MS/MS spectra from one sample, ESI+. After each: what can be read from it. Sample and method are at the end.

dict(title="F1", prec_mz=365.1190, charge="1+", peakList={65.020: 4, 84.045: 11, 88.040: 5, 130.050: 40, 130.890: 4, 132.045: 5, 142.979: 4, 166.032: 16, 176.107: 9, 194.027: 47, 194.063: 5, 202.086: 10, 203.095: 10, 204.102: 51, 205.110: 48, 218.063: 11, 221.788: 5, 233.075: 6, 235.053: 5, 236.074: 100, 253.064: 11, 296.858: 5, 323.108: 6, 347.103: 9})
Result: Tentative composition C17H21N2O5S+. (p = 0.53). Eluted at 1023 s.
Peak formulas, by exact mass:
- 84.045 C4H6NO+
- 88.040 C3H6NO2+
- 130.050 C5H8NO3+
- 132.045 C8H6NO+
- 166.032 C8H8NOS+ loss of C9H13NO4
- 176.107 C11H14NO+ loss of C6H7NO4S
- 194.027 C9H8NO2S+ loss of C8H13NO3
- 194.063 C10H12NOS+ loss of C7H9NO4
- 202.086 C12H12NO2+ loss of C5H9NO3S
- 204.102 C12H14NO2+ loss of C5H7NO3S
- 205.110 C12H15NO2+•
- 218.063 C12H12NOS+ loss of C5H9NO4
- 233.075 C12H13N2OS+ loss of C5H8O4
- 236.074 C12H14NO2S+ loss of C5H7NO3
- 253.064 C11H13N2O3S+ loss of C6H8O2
- 323.108 C15H19N2O4S+ loss of C2H2O

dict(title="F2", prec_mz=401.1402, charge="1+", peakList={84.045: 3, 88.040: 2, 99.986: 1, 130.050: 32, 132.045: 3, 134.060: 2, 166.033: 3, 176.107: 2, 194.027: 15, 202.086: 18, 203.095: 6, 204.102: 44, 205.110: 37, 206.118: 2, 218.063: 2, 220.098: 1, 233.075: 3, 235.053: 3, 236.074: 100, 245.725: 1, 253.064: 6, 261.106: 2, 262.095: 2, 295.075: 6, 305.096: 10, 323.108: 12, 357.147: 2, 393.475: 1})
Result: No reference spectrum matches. Candidate ion formulas, none certain: C17H25N2O7S+ (score 0.22, explains 98%). Low-mass fragments fit 130.050 C5H8NO3+. Eluted at 1019 s.

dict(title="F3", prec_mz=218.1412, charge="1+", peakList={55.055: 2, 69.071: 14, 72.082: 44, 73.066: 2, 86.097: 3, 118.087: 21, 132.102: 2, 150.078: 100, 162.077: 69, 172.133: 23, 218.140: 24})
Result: C11H16N5+; most likely C11H15N5 as [M+H]+. No structure assigned. This scan alone may not settle the call. (p = 0.92). Eluted at 1022 s.
Chance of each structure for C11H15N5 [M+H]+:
- 9-methyl-N-(3-methylbut-2-enyl)purin-6-amine, CC(C)=CCNc1ncnc2c1ncn2C, p=34%
- CC(C)=CCNc1ncnc2c1cnn2C, p=16%
- N-methyl-N-(3-methylbut-2-enyl)-7H-purin-6-amine, CC(C)=CCN(C)c1ncnc2nc[nH]c12, p=3%
- 7-methyl-N-(3-methylbut-2-enyl)purin-6-amine, CC(C)=CCNc1ncnc2ncn(C)c12, p=3%
- something else, p=44%
Peak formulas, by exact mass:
- 69.071 C5H9+ loss of C6H7N5
- 72.082 C4H10N+ loss of C7H6N4
- 150.078 C6H8N5+ loss of C5H8
- 162.077 C7H8N5+ loss of C4H8
- 218.140 C11H16N5+ (precursor)

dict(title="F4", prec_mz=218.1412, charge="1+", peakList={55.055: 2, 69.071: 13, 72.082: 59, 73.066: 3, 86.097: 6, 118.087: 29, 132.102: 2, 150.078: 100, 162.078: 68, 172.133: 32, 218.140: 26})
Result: C11H16N5+; most likely C11H15N5 as [M+H]+. No structure assigned. This scan alone may not settle the call. (p = 0.92). Eluted at 1023 s.
Chance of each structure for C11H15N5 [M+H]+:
- 9-methyl-N-(3-methylbut-2-enyl)purin-6-amine, CC(C)=CCNc1ncnc2c1ncn2C, p=34%
- CC(C)=CCNc1ncnc2c1cnn2C, p=16%
- N-methyl-N-(3-methylbut-2-enyl)-7H-purin-6-amine, CC(C)=CCN(C)c1ncnc2nc[nH]c12, p=3%
- 7-methyl-N-(3-methylbut-2-enyl)purin-6-amine, CC(C)=CCNc1ncnc2ncn(C)c12, p=3%
- something else, p=44%
Peak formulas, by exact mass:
- 69.071 C5H9+ loss of C6H7N5
- 72.082 C4H10N+ loss of C7H6N4
- 86.097 C5H12N+ loss of C6H4N4
- 150.078 C6H8N5+ loss of C5H8
- 162.078 C7H8N5+ loss of C4H8
- 218.140 C11H16N5+ (precursor)

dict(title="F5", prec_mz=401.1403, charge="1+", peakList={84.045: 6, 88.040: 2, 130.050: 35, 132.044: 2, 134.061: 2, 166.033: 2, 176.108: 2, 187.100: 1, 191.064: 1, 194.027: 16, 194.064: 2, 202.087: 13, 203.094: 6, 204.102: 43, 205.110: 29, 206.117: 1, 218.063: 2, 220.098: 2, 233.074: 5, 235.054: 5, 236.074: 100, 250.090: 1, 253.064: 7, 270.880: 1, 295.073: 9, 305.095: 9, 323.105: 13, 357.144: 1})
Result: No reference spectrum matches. Candidate ion formulas, none certain: C17H25N2O7S+ (score 0.21, explains 100%). Low-mass fragments fit 130.050 C5H8NO3+, 84.045 C4H6NO+. Eluted at 1021 s.

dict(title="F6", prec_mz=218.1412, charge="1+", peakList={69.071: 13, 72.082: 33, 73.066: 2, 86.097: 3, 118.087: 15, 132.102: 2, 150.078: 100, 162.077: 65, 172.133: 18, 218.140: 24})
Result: C11H16N5+; most likely C11H15N5 as [M+H]+. No structure assigned. This scan alone may not settle the call. (p = 0.92). Eluted at 1020 s.
Chance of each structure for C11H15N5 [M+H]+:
- 9-methyl-N-(3-methylbut-2-enyl)purin-6-amine, CC(C)=CCNc1ncnc2c1ncn2C, p=34%
- CC(C)=CCNc1ncnc2c1cnn2C, p=16%
- N-methyl-N-(3-methylbut-2-enyl)-7H-purin-6-amine, CC(C)=CCN(C)c1ncnc2nc[nH]c12, p=3%
- 7-methyl-N-(3-methylbut-2-enyl)purin-6-amine, CC(C)=CCNc1ncnc2ncn(C)c12, p=3%
- something else, p=44%
Peak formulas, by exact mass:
- 69.071 C5H9+ loss of C6H7N5
- 72.082 C4H10N+ loss of C7H6N4
- 150.078 C6H8N5+ loss of C5H8
- 162.077 C7H8N5+ loss of C4H8
- 218.140 C11H16N5+ (precursor)

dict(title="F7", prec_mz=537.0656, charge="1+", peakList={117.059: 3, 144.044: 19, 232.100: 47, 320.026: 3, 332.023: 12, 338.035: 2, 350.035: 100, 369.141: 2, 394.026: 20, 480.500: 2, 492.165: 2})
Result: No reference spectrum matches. Candidate ion formulas, none certain: C21H17N2O15+ (score 0.13, explains 85%). Eluted at 1018 s.

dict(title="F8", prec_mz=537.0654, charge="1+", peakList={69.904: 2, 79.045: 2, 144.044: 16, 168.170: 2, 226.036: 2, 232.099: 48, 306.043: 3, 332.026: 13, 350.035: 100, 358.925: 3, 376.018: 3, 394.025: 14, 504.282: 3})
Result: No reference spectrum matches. Candidate ion formulas, none certain: C21H17N2O15+ (score 0.11, explains 81%). Eluted at 1019 s.

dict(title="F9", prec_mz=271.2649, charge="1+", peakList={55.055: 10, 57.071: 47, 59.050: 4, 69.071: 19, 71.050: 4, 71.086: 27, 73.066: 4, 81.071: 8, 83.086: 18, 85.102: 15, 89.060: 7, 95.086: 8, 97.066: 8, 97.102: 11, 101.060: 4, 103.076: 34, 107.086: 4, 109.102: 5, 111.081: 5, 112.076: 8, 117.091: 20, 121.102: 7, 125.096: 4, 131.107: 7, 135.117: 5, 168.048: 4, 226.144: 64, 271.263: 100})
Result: C17H35O2+; most likely C17H34O2 as [M+H]+. No structure assigned. (p = 0.96). Eluted at 1023 s.
Chance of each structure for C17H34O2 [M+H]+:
- Methyl hexadecanoate, CCCCCCCCCCCCCCCC(=O)OC, p=37%
- something else, p=63%
Peak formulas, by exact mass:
- 55.055 C4H7+
- 57.071 C4H9+
- 59.050 C3H7O+
- 69.071 C5H9+
- 71.050 C4H7O+
- 71.086 C5H11+
- 73.066 C4H9O+ loss of C13H26O
- 81.071 C6H9+ loss of C11H26O2
- 83.086 C6H11+ loss of C11H24O2
- 85.102 C6H13+ loss of C11H22O2
- 95.086 C7H11+ loss of C10H24O2
- 97.066 C6H9O+ loss of C11H26O
- 97.102 C7H13+ loss of C10H22O2
- 101.060 C5H9O2+ loss of C12H26
- 103.076 C5H11O2+ loss of C12H24
- 107.086 C8H11+ loss of C9H24O2
- 109.102 C8H13+ loss of C9H22O2
- 111.081 C7H11O+ loss of C10H24O
- 117.091 C6H13O2+ loss of C11H22
- 121.102 C9H13+ loss of C8H22O2
- 125.096 C8H13O+ loss of C9H22O
- 131.107 C7H15O2+ loss of C10H20
- 135.117 C10H15+ loss of C7H20O2
- 271.263 C17H35O2+ (precursor)

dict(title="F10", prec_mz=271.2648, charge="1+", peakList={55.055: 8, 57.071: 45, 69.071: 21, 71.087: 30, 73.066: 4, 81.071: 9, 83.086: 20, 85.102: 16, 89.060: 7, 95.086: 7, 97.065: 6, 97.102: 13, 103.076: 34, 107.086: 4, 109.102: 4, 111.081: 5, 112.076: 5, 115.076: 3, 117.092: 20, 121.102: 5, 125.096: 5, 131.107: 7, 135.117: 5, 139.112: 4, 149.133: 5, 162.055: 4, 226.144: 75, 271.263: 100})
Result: C17H35O2+; most likely C17H34O2 as [M+H]+. No structure assigned. Class: Fatty Acyls. (p = 0.99). Eluted at 1018 s.
Chance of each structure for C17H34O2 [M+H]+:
- Methyl hexadecanoate, CCCCCCCCCCCCCCCC(=O)OC, p=10%
- something else, p=90%
Peak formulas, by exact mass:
- 55.055 C4H7+
- 57.071 C4H9+
- 69.071 C5H9+
- 71.087 C5H11+
- 73.066 C4H9O+ loss of C13H26O
- 81.071 C6H9+ loss of C11H26O2
- 83.086 C6H11+ loss of C11H24O2
- 85.102 C6H13+ loss of C11H22O2
- 95.086 C7H11+ loss of C10H24O2
- 97.065 C6H9O+ loss of C11H26O
- 97.102 C7H13+ loss of C10H22O2
- 103.076 C5H11O2+ loss of C12H24
- 107.086 C8H11+ loss of C9H24O2
- 109.102 C8H13+ loss of C9H22O2
- 111.081 C7H11O+ loss of C10H24O
- 115.076 C6H11O2+ loss of C11H24
- 117.092 C6H13O2+ loss of C11H22
- 121.102 C9H13+ loss of C8H22O2
- 125.096 C8H13O+ loss of C9H22O
- 131.107 C7H15O2+ loss of C10H20
- 135.117 C10H15+ loss of C7H20O2
- 139.112 C9H15O+ loss of C8H20O
- 149.133 C11H17+ loss of C6H18O2
- 271.263 C17H35O2+ (precursor)

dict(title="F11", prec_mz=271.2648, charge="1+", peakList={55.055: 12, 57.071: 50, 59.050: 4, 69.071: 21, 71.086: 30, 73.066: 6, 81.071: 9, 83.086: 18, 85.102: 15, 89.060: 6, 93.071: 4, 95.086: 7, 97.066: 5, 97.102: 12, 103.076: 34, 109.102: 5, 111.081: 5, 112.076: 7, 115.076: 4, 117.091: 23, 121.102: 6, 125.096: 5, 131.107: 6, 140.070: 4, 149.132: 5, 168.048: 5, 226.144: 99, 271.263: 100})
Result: C17H35O2+; most likely C17H34O2 as [M+H]+. No structure assigned. Class: Fatty Acyls. (p = 0.99). Eluted at 1020 s.
Chance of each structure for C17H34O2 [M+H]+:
- Methyl hexadecanoate, CCCCCCCCCCCCCCCC(=O)OC, p=10%
- something else, p=90%
Peak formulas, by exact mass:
- 55.055 C4H7+
- 57.071 C4H9+
- 59.050 C3H7O+
- 69.071 C5H9+
- 71.086 C5H11+
- 73.066 C4H9O+ loss of C13H26O
- 81.071 C6H9+ loss of C11H26O2
- 83.086 C6H11+ loss of C11H24O2
- 85.102 C6H13+ loss of C11H22O2
- 93.071 C7H9+ loss of C10H26O2
- 95.086 C7H11+ loss of C10H24O2
- 97.066 C6H9O+ loss of C11H26O
- 97.102 C7H13+ loss of C10H22O2
- 103.076 C5H11O2+ loss of C12H24
- 109.102 C8H13+ loss of C9H22O2
- 111.081 C7H11O+ loss of C10H24O
- 117.091 C6H13O2+ loss of C11H22
- 121.102 C9H13+ loss of C8H22O2
- 125.096 C8H13O+ loss of C9H22O
- 131.107 C7H15O2+ loss of C10H20
- 149.132 C11H17+ loss of C6H18O2
- 271.263 C17H35O2+ (precursor)

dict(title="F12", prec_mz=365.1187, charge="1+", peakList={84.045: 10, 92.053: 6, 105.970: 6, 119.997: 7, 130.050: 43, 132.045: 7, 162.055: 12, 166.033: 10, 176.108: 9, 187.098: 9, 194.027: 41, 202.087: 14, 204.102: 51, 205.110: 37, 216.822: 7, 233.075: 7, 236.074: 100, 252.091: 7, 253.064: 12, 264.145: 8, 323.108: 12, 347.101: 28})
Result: Tentative composition C17H21N2O5S+. (p = 0.53). Eluted at 1020 s.
Peak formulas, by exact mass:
- 84.045 C4H6NO+
- 92.053 C3H10NS+
- 130.050 C5H8NO3+
- 132.045 C8H6NO+
- 162.055 C9H8NO2+
- 166.033 C8H8NOS+ loss of C9H13NO4
- 176.108 C11H14NO+ loss of C6H7NO4S
- 194.027 C9H8NO2S+ loss of C8H13NO3
- 202.087 C12H12NO2+ loss of C5H9NO3S
- 204.102 C12H14NO2+ loss of C5H7NO3S
- 205.110 C12H15NO2+•
- 233.075 C12H13N2OS+ loss of C5H8O4
- 236.074 C12H14NO2S+ loss of C5H7NO3
- 253.064 C11H13N2O3S+ loss of C6H8O2
- 323.108 C15H19N2O4S+ loss of C2H2O

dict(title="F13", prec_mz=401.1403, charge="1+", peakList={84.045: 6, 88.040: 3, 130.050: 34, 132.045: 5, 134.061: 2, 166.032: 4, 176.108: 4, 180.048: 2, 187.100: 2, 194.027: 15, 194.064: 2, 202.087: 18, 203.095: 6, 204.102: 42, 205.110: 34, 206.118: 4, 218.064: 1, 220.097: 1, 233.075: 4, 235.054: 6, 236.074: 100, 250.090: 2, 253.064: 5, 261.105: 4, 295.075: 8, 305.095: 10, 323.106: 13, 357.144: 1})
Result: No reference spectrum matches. Candidate ion formulas, none certain: C17H25N2O7S+ (score 0.22, explains 100%). Low-mass fragments fit 130.050 C5H8NO3+, 84.045 C4H6NO+. Eluted at 1022 s.

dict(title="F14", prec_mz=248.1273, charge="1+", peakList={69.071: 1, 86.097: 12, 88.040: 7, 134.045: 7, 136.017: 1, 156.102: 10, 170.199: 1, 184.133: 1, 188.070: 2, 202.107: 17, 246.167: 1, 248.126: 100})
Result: C12H19NNaO3+; most likely C12H19NO3 as [M+Na]+. No structure assigned. This ion alone may not settle the call. (p = 0.91). Eluted at 1022 s.
Peak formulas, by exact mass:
- 69.071 C5H9+ loss of C7H10NNaO3
- 86.097 C5H12N+ loss of C7H7NaO3
- 88.040 C3H6NO2+ loss of C9H13NaO
- 156.102 C8H14NO2+ loss of C4H5NaO
- 184.133 C10H18NO2+ loss of C2HNaO
- 248.126 C12H19NNaO3+ (precursor)

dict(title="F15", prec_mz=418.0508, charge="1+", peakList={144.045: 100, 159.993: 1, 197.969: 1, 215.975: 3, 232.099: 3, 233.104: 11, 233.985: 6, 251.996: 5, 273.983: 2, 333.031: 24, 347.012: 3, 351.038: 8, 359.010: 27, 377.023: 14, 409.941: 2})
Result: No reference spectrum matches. Candidate ion formulas, none certain: C12H20NO11S2+ (score 0.09, explains 91%). Eluted at 1021 s.

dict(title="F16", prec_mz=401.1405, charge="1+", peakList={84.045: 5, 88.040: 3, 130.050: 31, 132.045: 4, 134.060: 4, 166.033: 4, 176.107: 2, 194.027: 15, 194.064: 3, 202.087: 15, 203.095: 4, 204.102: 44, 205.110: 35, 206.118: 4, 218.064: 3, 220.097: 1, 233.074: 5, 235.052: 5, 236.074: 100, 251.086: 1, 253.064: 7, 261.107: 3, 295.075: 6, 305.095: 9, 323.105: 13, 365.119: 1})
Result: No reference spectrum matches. Candidate ion formulas, none certain: C17H25N2O7S+ (score 0.22, explains 100%). Low-mass fragments fit 130.050 C5H8NO3+, 84.045 C4H6NO+. Eluted at 1023 s.

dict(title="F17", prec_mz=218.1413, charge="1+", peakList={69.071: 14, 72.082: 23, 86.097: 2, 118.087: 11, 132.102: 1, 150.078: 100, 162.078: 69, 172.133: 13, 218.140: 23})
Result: Composition C11H16N5+; not identified further. This scan alone may not settle the call. (p = 0.98). Eluted at 1018 s.
Peak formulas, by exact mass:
- 69.071 C5H9+ loss of C6H7N5
- 72.082 C4H10N+ loss of C7H6N4
- 150.078 C6H8N5+ loss of C5H8
- 162.078 C7H8N5+ loss of C4H8
- 218.140 C11H16N5+ (precursor)

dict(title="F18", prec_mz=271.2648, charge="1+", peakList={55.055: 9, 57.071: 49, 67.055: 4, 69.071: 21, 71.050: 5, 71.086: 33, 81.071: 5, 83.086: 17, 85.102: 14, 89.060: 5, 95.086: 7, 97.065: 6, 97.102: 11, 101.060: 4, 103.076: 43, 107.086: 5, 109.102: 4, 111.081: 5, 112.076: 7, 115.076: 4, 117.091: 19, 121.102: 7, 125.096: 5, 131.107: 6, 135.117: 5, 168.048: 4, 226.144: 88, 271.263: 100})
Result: C17H35O2+; most likely C17H34O2 as [M+H]+. No structure assigned. (p = 0.99). Eluted at 1021 s.
Chance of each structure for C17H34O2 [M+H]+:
- Methyl hexadecanoate, CCCCCCCCCCCCCCCC(=O)OC, p=10%
- something else, p=90%
Peak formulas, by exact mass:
- 55.055 C4H7+
- 57.071 C4H9+
- 67.055 C5H7+
- 69.071 C5H9+
- 71.050 C4H7O+
- 71.086 C5H11+
- 81.071 C6H9+ loss of C11H26O2
- 83.086 C6H11+ loss of C11H24O2
- 85.102 C6H13+ loss of C11H22O2
- 95.086 C7H11+ loss of C10H24O2
- 97.065 C6H9O+ loss of C11H26O
- 97.102 C7H13+ loss of C10H22O2
- 101.060 C5H9O2+ loss of C12H26
- 103.076 C5H11O2+ loss of C12H24
- 107.086 C8H11+ loss of C9H24O2
- 109.102 C8H13+ loss of C9H22O2
- 111.081 C7H11O+ loss of C10H24O
- 115.076 C6H11O2+ loss of C11H24
- 117.091 C6H13O2+ loss of C11H22
- 121.102 C9H13+ loss of C8H22O2
- 125.096 C8H13O+ loss of C9H22O
- 131.107 C7H15O2+ loss of C10H20
- 135.117 C10H15+ loss of C7H20O2
- 271.263 C17H35O2+ (precursor)

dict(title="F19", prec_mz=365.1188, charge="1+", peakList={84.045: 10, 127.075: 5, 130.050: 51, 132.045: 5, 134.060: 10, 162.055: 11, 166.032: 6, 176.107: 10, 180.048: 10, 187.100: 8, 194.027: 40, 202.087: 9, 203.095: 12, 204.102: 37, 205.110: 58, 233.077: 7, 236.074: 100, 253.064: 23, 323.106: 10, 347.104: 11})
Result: Tentative composition C17H21N2O5S+. (p = 0.53). Eluted at 1022 s.
Peak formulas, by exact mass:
- 84.045 C4H6NO+
- 127.075 C7H11O2+
- 130.050 C5H8NO3+
- 132.045 C8H6NO+
- 134.060 C8H8NO+
- 162.055 C9H8NO2+
- 166.032 C8H8NOS+ loss of C9H13NO4
- 176.107 C11H14NO+ loss of C6H7NO4S
- 180.048 C9H10NOS+ loss of C8H11NO4
- 194.027 C9H8NO2S+ loss of C8H13NO3
- 202.087 C12H12NO2+ loss of C5H9NO3S
- 203.095 C12H13NO2+•
- 204.102 C12H14NO2+ loss of C5H7NO3S
- 205.110 C12H15NO2+•
- 236.074 C12H14NO2S+ loss of C5H7NO3
- 253.064 C11H13N2O3S+ loss of C6H8O2
- 323.106 C15H19N2O4S+ loss of C2H2O

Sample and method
Sample origin: Streptomyces coelicolor
MS platform: Diones UltiMate 3000
Preparation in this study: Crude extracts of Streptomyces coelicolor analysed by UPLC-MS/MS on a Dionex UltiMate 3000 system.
Study: Streptomyces data August 2019
Tags: Streptomyces
MassIVE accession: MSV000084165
